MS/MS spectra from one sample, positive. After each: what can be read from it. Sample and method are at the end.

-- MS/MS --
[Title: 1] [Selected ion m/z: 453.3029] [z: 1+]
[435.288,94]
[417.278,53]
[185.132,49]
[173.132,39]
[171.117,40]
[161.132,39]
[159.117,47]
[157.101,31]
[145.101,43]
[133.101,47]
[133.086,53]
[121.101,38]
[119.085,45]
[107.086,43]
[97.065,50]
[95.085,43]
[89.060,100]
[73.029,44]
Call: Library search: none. No formula scored well. Small ions: 173.132 C13H17+, 171.117 C13H15+, 161.132 C12H17+, 159.117 C12H15+, 157.101 C12H13+, 145.101 C11H13+, 133.101 C10H13+, 133.086 C6H13O3+, 119.085 C9H11+, 107.086 C8H11+, 97.065 C6H9O+, 95.085 C7H11+, 89.060 C4H9O2+, 73.029 C3H5O2+. RT = 3.8 min

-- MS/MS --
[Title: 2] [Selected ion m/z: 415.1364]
[415.137,36] (C20H24NaO8+ (precursor))
[384.120,12]
[371.110,14] (C18H20NaO7+ loss of C2H4O)
[341.099,18] (C17H18NaO6+ loss of C3H6O2)
[220.071,100] (C10H13NaO4+•)
[220.037,15] (C11H8O5+•)
[205.047,13] (C9H10NaO4+)
[203.068,8] (C10H12NaO3+)
[195.065,6] (C10H11O4+)
[181.049,7] (C9H9O4+)
[176.044,11] (C8H9NaO3+•)
[143.070,6] (C7H11O3+)
[139.112,8] (C9H15O+)
[121.101,6]
[119.086,8] (C9H11+)
[107.086,7] (C8H11+)
[95.086,7] (C7H11+)
[81.070,8] (C6H9+)
Call: Best ion formula, uncertain: C20H24NaO8+. RT = 3.8 min

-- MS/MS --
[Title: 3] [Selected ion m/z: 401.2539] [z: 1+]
[383.149,30]
[330.110,44]
[315.086,33]
[247.097,17]
[219.174,39] (C15H23O+ loss of C6H14O6)
[217.086,45] (C13H13O3+ loss of C8H24O4)
[191.179,22] (C14H23+)
[183.086,29] (C6H15O6+)
[167.070,100] (C9H11O3+)
[165.076,50] (C6H13O5+)
[163.112,16] (C11H15O+)
[159.080,17] (C11H11O+)
[147.065,49] (C6H11O4+)
[129.055,30] (C6H9O3+)
[111.044,17] (C6H7O2+)
[107.049,26] (C7H7O+)
[99.044,23] (C5H7O2+)
[69.034,67] (C4H5O+)
Call: Best ion formula, uncertain: C21H37O7+. Another ion of the same compound would help confirm this. RT = 3.9 min

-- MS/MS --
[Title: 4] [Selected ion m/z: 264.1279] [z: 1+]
[264.128,52] (C12H18N5S+ (precursor))
[208.065,2]
[196.065,100] (C7H10N5S+ loss of C5H8)
[179.039,6] (C7H7N4S+ loss of C5H11N)
[148.062,7] (C6H6N5+ loss of C6H12S)
[69.070,16] (C5H9+ loss of C7H9N5S)
Call: C12H18N5S+; most likely C12H17N5S as [M+H]+. No structure assigned. RT = 3.9 min.
Ranked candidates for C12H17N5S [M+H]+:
CSc1nc(NCC=C(C)C)c2ncn(C)c2n1 (23%)
CSc1nc(NCC=C(C)C)c2c(ncn2C)n1 (10%)
CSc1nc(NCC=C(C)C)c2n[nH]c(C)c2n1 (8%)
not listed (59%)

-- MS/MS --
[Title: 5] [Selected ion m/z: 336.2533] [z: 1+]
[336.253,100] (C20H34NO3+ (precursor))
[321.099,8]
[320.092,6]
[306.076,1]
[304.097,1]
[292.227,11] (C18H30NO2+ loss of C2H4O)
[292.097,5]
[274.216,9] (C18H28NO+ loss of C2H6O2)
[246.221,1] (C17H28N+ loss of C3H6O3)
[246.157,1]
[176.070,2] (C10H10NO2+ loss of C10H24O)
[130.065,1] (C9H8N+)
[120.081,1] (C8H10N+)
Call: Best ion formula, uncertain: C20H34NO3+. RT = 3.9 min

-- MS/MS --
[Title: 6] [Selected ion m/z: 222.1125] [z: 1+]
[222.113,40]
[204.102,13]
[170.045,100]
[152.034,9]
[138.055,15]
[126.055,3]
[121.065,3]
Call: C12H16NO3+; most likely C12H15NO3 as [M+H]+. No structure assigned. Some main peaks are unassigned, so the spectrum may be mixed. RT = 3.9 min

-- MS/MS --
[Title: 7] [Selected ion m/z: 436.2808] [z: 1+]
[436.285,7] (C23H38N3O5+ (precursor))
[323.196,3]
[295.201,2]
[210.112,57] (C11H16NO3+)
[182.118,57] (C10H16NO2+)
[86.097,100] (C5H12N+)
[84.081,33] (C5H10N+)
Call: Best ion formula, uncertain: C23H38N3O5+. Another ion of the same compound would help confirm this. RT = 3.9 min

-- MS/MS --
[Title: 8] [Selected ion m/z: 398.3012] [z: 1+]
[398.299,5] (C21H40N3O4+ (precursor))
[208.133,2]
[198.149,100] (C11H20NO2+)
[156.138,38] (C9H18NO+)
[142.123,14] (C8H16NO+)
[125.096,9] (C8H13O+)
[100.112,76] (C6H14N+)
Call: [M+H]+ of C21H39N3O4; best candidate, uncertain: CC=C(NC(=O)CC(CCCCC)NC(=O)C(C)C(N)CCCCC)C(=O)O. RT = 4.0 min.
Ranked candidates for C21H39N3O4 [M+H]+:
CC=C(NC(=O)CC(CCCCC)NC(=O)C(C)C(N)CCCCC)C(=O)O (64%)
not listed (36%)

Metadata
Source given for the study: environmental samples
Mass spectrometer: Q Exactive
Run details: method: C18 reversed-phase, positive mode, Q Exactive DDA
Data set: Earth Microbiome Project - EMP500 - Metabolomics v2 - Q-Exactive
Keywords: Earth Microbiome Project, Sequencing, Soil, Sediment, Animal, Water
